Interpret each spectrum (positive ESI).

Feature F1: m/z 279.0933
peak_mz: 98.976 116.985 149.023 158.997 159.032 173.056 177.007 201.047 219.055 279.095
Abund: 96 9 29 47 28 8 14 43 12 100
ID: Ion formula C18H16OP+; adduct and structure open. Much of the strong signal is not assigned to this ion. Retention 271 s.

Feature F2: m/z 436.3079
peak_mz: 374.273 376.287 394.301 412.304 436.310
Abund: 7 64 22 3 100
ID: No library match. No formula scored well. Mass differences fit C2H2O to 394.301, C2H4O2 to 376.287. Retention 272 s.

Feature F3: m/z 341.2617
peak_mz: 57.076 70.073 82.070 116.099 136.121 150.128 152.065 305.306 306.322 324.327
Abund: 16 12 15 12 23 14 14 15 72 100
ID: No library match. No formula scored well. Fragments with one fitting formula: 150.128 C10H16N+. Retention 274 s.

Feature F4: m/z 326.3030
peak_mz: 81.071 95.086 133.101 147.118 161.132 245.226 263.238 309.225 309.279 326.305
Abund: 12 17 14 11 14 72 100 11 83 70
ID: Fragments: 309.279 C20H37O2+, 263.238 C18H31O+. C20H40NO2+; most likely C20H36O2 as [M+NH4]+. No structure assigned. Likely class: Fatty Acyls. Confidence 0.78. Retention 280 s.

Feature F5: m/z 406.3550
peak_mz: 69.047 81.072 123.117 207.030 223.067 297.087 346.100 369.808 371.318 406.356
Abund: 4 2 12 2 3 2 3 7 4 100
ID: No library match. No formula scored well. Mass differences fit H2O + NH3 to 371.318. Fragments with one fitting formula: 123.117 C9H15+. Retention 285 s.

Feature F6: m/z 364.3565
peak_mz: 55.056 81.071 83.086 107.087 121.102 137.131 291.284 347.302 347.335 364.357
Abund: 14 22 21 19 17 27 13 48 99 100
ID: Tentative composition C24H46NO+. A better scan would help confirm this. Retention 289 s.

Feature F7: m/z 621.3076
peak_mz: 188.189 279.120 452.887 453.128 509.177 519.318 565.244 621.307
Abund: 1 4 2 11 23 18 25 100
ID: C33H51O7P2+; most likely C33H50O7P2 as [M+H]+. No structure assigned. Likely class: Benzene and substituted derivatives. A better scan would help confirm this. Confidence 0.89. Retention 290 s.
Chance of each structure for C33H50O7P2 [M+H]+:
- CC(C)(C)c1ccc(OP2OCC3(CO2)COP(=O)(Oc2ccc(C(C)(C)C)cc2C(C)(C)C)OC3)c(C(C)(C)C)c1: 29%
- CC(C)(C)c1ccc(OP2(=O)OCC3(CO2)COP(=O)(c2ccc(C(C)(C)C)cc2C(C)(C)C)OC3)c(C(C)(C)C)c1 (in silico): 3%
- something else: 68%

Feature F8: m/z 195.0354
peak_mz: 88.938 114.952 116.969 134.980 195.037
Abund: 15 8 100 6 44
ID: Reads as inorganic or metal-containing ion. Confidence 0.80. Retention 294 s.

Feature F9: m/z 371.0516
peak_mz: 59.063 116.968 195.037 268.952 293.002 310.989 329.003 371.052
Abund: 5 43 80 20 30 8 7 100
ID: Reads as metal adduct ion. A better scan would help confirm this. Confidence 0.73. Retention 294 s.

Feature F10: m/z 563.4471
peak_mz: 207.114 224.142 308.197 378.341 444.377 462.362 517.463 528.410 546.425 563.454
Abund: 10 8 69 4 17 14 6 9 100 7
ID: Assigned ions: 546.425 C32H56N3O4+, 308.197 C16H26N3O3+. Tentative composition C32H59N4O4+. Confidence 0.62. Retention 296 s.

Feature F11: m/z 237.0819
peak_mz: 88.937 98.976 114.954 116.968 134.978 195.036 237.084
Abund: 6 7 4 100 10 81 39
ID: Reads as calcium adduct ion (CaC8H21O3S+). Confidence 0.93. Retention 297 s.

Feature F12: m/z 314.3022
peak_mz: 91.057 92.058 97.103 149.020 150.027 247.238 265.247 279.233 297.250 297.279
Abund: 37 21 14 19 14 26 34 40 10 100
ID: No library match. No formula scored well. Mass differences fit NH3 to 297.279. Retention 297 s.

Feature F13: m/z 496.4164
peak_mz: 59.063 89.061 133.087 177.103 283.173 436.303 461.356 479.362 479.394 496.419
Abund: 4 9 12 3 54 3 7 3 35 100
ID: Assigned ions: 479.394 C26H55O7+, 283.173 C12H27O7+. Tentatively 3,6,9,12,15,18-Hexaoxadotriacontan-1-ol, CCCCCCCCCCCCCCOCCOCCOCCOCCOCCOCCO or a related isomer (C26H54O7, [M+NH4]+). Likely class: Organooxygen compounds. Confidence 0.52. Retention 297 s.
Chance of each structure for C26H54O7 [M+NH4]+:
- 3,6,9,12,15,18-Hexaoxadotriacontan-1-ol, CCCCCCCCCCCCCCOCCOCCOCCOCCOCCOCCO: 38%
- something else: 62%

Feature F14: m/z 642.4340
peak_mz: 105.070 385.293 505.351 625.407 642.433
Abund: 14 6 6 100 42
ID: Fragments: 625.407 C38H57O7+, 505.351 C30H49O6+, 385.293 C22H41O5+, 105.070 C8H9+. Tentative composition C38H60NO7+. Confidence 0.51. Retention 300 s.
Chance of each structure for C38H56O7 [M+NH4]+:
- CCCCCCCCCCCCCCCC(=O)OCC(O)C1OC(c2ccc(C)cc2)OC2COC(c3ccc(C)cc3)OC21 (in silico): 10%
- something else: 90%

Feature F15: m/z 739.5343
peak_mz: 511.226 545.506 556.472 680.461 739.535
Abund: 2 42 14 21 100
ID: Tentatively the lipid SM 34:2;O3 (C39H77N2O7P, [M+Na]+). Confidence 0.85. Retention 304 s.

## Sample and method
Organism: Mus musculus
This injection: genotype: db/m control; health: control; method: positive ion mode; material: Sciatic Nerve
Project: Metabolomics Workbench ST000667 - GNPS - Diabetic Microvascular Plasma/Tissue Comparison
